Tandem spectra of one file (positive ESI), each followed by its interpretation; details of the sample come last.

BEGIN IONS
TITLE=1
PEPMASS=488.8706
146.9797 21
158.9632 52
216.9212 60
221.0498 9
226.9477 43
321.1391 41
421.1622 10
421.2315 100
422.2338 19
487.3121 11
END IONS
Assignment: Reads as inorganic or metal-containing ion. This scan alone may not settle the call. Eluted at 12.1 min.

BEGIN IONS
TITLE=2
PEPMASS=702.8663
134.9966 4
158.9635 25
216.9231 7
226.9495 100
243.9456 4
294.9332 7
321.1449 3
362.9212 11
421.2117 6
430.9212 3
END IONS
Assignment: Likely salt cluster ion: C10O10F15Na6+. Eluted at 12.1 min.

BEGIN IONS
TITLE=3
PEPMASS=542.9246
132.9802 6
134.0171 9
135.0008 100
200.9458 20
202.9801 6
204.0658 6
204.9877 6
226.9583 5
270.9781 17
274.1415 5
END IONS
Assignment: Reads as inorganic or metal-containing ion. This scan alone may not settle the call. Eluted at 11.2 min.

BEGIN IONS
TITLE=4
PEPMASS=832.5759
146.9796 17
184.0727 100
185.0770 8
186.0775 7
341.3028 8 C21H41O3+
421.2286 6
649.5227 18 C38H75NaO4P+
650.5315 9
773.5152 14
832.5854 7 C46H84NNaO8P+ (precursor)
END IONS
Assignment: Best ion formula, uncertain: C46H84NNaO8P+. Class: Glycerophospholipids. Eluted at 7.0 min.

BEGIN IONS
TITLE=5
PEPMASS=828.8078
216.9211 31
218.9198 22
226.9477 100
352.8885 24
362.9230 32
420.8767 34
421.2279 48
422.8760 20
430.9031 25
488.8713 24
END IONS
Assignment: Likely salt cluster ion: C11H11O22ClNa13+. Eluted at 12.1 min.

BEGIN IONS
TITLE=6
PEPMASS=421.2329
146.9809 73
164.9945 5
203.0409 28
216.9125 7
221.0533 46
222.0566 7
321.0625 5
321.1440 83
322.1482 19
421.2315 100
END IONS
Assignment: The ion is C18H39NaO7P+. Eluted at 12.2 min.

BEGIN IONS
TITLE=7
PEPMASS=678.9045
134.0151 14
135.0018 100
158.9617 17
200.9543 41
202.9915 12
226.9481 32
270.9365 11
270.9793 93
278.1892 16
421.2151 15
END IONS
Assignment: Reads as inorganic or metal-containing ion. Eluted at 12.0 min.

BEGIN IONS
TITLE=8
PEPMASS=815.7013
146.9814 6
184.0712 100 C5H15NO4P+
185.0741 11
321.1411 6
421.2276 33
422.2248 3
END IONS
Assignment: Likely the lipid SM 42:1;O2 (C47H95N2O6P, [M+H]+). Eluted at 7.9 min.

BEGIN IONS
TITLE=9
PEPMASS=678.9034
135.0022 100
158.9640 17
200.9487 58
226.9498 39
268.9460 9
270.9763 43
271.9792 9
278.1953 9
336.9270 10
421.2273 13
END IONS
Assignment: Reads as inorganic or metal-containing ion. Eluted at 10.4 min.

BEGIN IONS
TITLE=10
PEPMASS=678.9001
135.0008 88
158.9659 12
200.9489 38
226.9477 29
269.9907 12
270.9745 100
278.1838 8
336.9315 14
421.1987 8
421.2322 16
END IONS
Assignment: Reads as inorganic or metal-containing ion. Eluted at 11.0 min.

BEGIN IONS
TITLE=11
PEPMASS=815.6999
146.9807 5
184.0715 100 C5H15NO4P+
185.0737 10
186.0796 4
321.1368 6
421.2302 41
422.2366 5
END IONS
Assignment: Likely the lipid SM 42:1;O2 (C47H95N2O6P, [M+H]+). Eluted at 7.4 min.

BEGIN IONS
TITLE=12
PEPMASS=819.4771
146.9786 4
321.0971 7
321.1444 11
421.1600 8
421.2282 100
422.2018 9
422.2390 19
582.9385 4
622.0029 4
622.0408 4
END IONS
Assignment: Best ion formula, uncertain: C36H78NaO14P2+. This scan alone may not settle the call. Eluted at 12.9 min.
Structure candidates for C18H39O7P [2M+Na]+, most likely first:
  Tri(butoxyethyl)phosphate, CCCCOCCOP(=O)(OCCOCCCC)OCCOCCCC (0.30)
  none of these (0.70)

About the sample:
Instrument: maXis
This injection: method: positive mode LC-MS/MS, maXis; run type: blank
Dataset: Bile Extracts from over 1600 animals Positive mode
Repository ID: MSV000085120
